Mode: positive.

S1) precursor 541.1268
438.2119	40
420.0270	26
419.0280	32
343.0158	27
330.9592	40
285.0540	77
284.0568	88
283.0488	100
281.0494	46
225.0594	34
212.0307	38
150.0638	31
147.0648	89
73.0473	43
No annotation. It comes off at 6.3 min.

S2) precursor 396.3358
379.3076	13
355.1521	4
275.1609	6
240.1548	10
239.1494	100	C10H23O6+ (loss of C10H23N)
195.1216	12	C8H19O5+
177.1075	5
151.0959	15	C6H15O4+
133.0866	21	C6H13O3+
89.0599	37	C4H9O2+
85.1035	10
71.0856	12	C5H11+
[M+NH4]+ of C20H42O6; a weak lead is 2-[2-[2-[2-(2-decoxyethoxy)ethoxy]ethoxy]ethoxy]ethanol, CCCCCCCCCCOCCOCCOCCOCCOCCO or something close to it. It comes off at 6.3 min.
Ranked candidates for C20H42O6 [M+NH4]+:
2-[2-[2-[2-(2-decoxyethoxy)ethoxy]ethoxy]ethoxy]ethanol, CCCCCCCCCCOCCOCCOCCOCCOCCO: 34%
CCCCC(C)CCCCOCCOCCOCCOCCOCCO: 6%
CCCCCC(CCC)COCCOCCOCCOCCOCCO: 4%
other: 56%

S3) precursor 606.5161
571.4770	27
339.2900	50	C21H39O3+
337.2696	37
335.2546	53
333.2441	74
313.2759	100	C22H35N+•
311.2573	62	C19H35O3+
307.2307	31	C22H29N+•
285.2420	31	C17H33O3+
259.2036	35
241.1968	42
133.1002	35	C10H13+
121.0998	34
93.0707	26	C7H9+
Best ion formula, uncertain: C37H68NO5+. It comes off at 6.4 min.

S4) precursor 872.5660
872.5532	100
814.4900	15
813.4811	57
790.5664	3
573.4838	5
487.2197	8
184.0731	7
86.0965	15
Losses from the precursor: C3H9N to 813.4811. By mass alone: 86.0965 C5H12N+. It comes off at 6.5 min.

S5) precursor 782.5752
782.5656	100	C42H82NNaO8P+ precursor
724.5308	5
724.4963	8
723.5499	7
723.4939	26	C39H73NaO8P+ (loss of C3H9N)
641.5410	6
599.4972	14
400.9902	4
184.0751	10	C12H10NO+
146.9810	15	C2H5NaO4P+
121.0501	4	C4H9O4+
109.1010	5	C8H13+
86.0964	7	C5H12N+
81.0713	3
Likely the lipid PC 34:1 (C42H82NO8P, [M+Na]+). It comes off at 6.8 min.

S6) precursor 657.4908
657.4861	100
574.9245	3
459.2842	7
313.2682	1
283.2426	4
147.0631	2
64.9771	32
Best ion formula, uncertain: C39H70KO5+. This ion alone may not settle the call. It comes off at 6.8 min.

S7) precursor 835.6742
835.6658	100	C47H93N2NaO6P+ precursor
777.6000	6
776.5957	52	C44H84NNaO6P+ (loss of C3H9N)
652.6067	4
651.5246	7
429.0874	6
415.0424	6
359.0665	5
357.0676	8
356.0710	5
355.0717	4
342.0234	6
281.0519	13
222.0865	6	C6H18NNaO4P+
Likely formula C47H93N2O6P ([M+Na]+, ion C47H93N2NaO6P+). It comes off at 7.1 min.

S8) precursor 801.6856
801.6801	86	C46H94N2O6P+ precursor
430.0792	6
387.1595	4
184.0731	100	C5H15NO4P+
183.0989	6
166.0614	7
71.0757	9
A weak lead: SM 41:1;O2, C46H93N2O6P, [M+H]+. It comes off at 7.1 min.

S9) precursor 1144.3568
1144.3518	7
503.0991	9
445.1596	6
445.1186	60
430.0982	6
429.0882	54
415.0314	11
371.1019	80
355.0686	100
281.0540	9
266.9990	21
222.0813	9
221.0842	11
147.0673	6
Reads as siloxane background ion. It comes off at 7.2 min.

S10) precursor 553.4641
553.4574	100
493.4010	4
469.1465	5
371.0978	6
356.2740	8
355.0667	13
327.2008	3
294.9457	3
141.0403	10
The ion is C35H62NaO3+. This ion alone may not settle the call. It comes off at 7.3 min.

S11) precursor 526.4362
526.4322	60	C27H60NO8+ precursor
509.3990	12
327.2030	100	C14H31O8+ (loss of C13H29N)
284.0470	22
271.7445	6
270.3148	37	C18H40N+
221.1393	13
184.2137	17
133.0849	78
89.0569	8
Best ion formula, uncertain: C27H60NO8+. This spectrum alone may not be enough to confirm it. It comes off at 7.5 min.

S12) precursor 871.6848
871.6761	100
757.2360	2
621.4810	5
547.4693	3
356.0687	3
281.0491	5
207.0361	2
Best ion formula, uncertain: C55H92NaO6+. It comes off at 7.5 min.

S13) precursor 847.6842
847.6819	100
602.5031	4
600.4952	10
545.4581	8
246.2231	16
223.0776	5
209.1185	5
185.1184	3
The ion is C53H92NaO6+. This ion alone may not settle the call. It comes off at 7.7 min.

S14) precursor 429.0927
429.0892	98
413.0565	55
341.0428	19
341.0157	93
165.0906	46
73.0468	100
Best ion formula, uncertain: C32H13O2+. Possibly formed in the source. It comes off at 7.8 min.

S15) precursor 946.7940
946.7907	100	C61H104NO6+ precursor
821.6578	5
673.5778	7	C43H77O5+
645.4890	21	C43H65O4+
603.5300	12	C39H71O4+
601.5082	18	C38H67NO4+•
556.4541	3
311.2348	8	C22H31O+
307.1850	7
117.1091	9
Best ion formula, uncertain: C61H104NO6+. It comes off at 7.8 min.

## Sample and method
Instrument: 6560 Q-TOF LC/MS
Study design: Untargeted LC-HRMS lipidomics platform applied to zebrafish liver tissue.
Sample metadata: run type: pooled QC
Project: Lipidomics of zebrafish liver tissues
Keywords: lipidomics
MassIVE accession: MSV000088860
